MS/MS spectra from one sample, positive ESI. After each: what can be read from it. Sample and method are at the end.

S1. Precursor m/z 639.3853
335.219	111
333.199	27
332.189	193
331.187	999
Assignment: Ion formula C36H56NaO8+; adduct and structure open. A better scan would help confirm this. tR 333 s.

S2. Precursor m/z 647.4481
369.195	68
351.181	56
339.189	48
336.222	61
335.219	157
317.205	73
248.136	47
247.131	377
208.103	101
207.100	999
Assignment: Best ion formula, uncertain: C36H64NaO8+. tR 373 s.
Annotated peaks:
369.195: C19H29O7+
335.219: C18H32NaO4+
247.131: C13H20NaO3+
207.100: C10H16NaO3+

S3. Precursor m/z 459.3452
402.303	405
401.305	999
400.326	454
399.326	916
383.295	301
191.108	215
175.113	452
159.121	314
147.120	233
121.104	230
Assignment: Best ion formula, uncertain: C29H47O4+. tR 336 s.
Annotated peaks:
401.305: C26H41O3+ loss of C3H6O
399.326: C27H43O2+ loss of C2H4O2
383.295: C26H39O2+ loss of C3H8O2
191.108: C12H15O2+
175.113: C12H15O+
Ranked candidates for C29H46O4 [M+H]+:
18% CC(=O)OC1CCC2(C)C(CC(=O)C34OC35CCC(C(C)CCCC(C)C)C5(C)CCC24)C1
11% Tigogenin acetate, CC(=O)OC1CCC2(C)C(CCC3C2CCC2(C)C3CC3OC4(CCC(C)CO4)C(C)C32)C1
3% CC(=O)OC1CCC2(C)C3CCC4(C)C(C(C)CCCC(C)C)CCC4C34C=CC2(C1)OO4
68% not listed

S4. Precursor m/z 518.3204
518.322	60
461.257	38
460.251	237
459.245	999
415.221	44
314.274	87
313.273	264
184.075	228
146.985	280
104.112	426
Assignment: Ion formula C24H50NNaO7P+; adduct and structure open. tR 361 s.

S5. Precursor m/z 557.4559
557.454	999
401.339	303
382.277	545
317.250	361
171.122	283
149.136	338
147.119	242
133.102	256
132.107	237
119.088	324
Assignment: Small ions: 133.102 C10H13+. tR 365 s.

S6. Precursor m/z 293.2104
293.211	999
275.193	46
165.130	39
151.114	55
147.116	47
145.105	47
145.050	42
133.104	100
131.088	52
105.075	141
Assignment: Best ion formula, uncertain: C18H29O3+. tR 351 s.

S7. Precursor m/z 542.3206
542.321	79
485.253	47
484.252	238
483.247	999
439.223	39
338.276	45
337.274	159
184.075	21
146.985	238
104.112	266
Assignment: Best ion formula, uncertain: C28H49NO7P+. A better scan would help confirm this. tR 349 s.

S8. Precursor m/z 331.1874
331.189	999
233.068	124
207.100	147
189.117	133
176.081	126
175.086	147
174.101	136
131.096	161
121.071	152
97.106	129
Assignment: Best ion formula, uncertain: C18H28NaO4+. This ion alone may not settle the call. tR 345 s.

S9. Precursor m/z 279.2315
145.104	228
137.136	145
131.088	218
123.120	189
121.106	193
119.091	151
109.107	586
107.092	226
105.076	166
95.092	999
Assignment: Best ion formula, uncertain: C18H31O2+. A better scan would help confirm this. Much of the strong signal is not assigned to this ion. tR 360 s.

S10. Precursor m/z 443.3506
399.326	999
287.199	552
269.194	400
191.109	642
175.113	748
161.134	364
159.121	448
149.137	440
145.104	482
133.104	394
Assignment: Small ions: 161.134 C12H17+. tR 341 s.

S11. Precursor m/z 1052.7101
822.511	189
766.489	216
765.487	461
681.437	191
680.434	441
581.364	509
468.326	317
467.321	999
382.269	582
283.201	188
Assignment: Tentatively CCCCCCCC(=O)NC(C)(CC)C(=O)NCC(=O)NC(C(=O)NC(C)(C)C(=O)NCC(=O)NCC(=O)NC(C(=O)NC(C)(C)C(=O)NCC(=O)NC(C(=O)NC(CO)CC(C)C)C(C)CC)C(C)C)C(C)C or a related isomer (C51H93N11O12, [M+H]+). Likely class: Polypeptides. tR 383 s.
Ranked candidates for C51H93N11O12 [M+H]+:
31% CCCCCCCC(=O)NC(C)(CC)C(=O)NCC(=O)NC(C(=O)NC(C)(C)C(=O)NCC(=O)NCC(=O)NC(C(=O)NC(C)(C)C(=O)NCC(=O)NC(C(=O)NC(CO)CC(C)C)C(C)CC)C(C)C)C(C)C
4% Hypocrin NPDG G, CCCCCCCC(=O)NC(C)(C)C(=O)NCC(=O)NC(CC(C)C)C(=O)NC(C)(C)C(=O)NCC(=O)NCC(=O)NC(C(=O)NC(C)(C)C(=O)NCC(=O)NC(C(=O)NC(CO)CC(C)C)C(C)CC)C(C)C
65% not listed

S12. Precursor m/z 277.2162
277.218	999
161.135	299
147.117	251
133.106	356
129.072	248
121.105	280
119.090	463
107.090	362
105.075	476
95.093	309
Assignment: Ion formula C18H29O2+; adduct and structure open. A better scan would help confirm this. Much of the strong signal is not assigned to this ion. tR 377 s.

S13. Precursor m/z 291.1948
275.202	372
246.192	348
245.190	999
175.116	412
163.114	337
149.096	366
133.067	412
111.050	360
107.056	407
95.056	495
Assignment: Ion formula C18H27O3+; adduct and structure open. Much of the strong signal is not assigned to this ion. tR 338 s.

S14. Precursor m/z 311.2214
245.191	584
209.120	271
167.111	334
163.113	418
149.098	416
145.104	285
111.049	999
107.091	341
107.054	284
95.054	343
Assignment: Ion formula C18H31O4+; adduct and structure open. A better scan would help confirm this. Much of the strong signal is not assigned to this ion. tR 344 s.

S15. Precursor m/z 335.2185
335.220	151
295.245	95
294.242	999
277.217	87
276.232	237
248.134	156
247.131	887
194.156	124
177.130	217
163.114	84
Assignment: Ion formula C18H32NaO4+; adduct and structure open. Much of the strong signal is not assigned to this ion. tR 369 s.

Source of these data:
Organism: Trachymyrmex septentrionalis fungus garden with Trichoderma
Instrument: impact
Preparation in this study: DCM:MeOH 2:1 extraction; UltiMate 3000 UPLC, Kinetex 1.7 um C18 column (50x2.1 mm), Maxis Q-TOF (Bruker) ESI positive MS/MS.
Sample metadata: extract: dichloromethane-methanol 2:1; material: fungus garden
Project: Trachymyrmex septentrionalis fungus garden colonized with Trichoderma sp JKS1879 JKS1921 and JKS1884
Tags: Fungus garden, Trichoderma
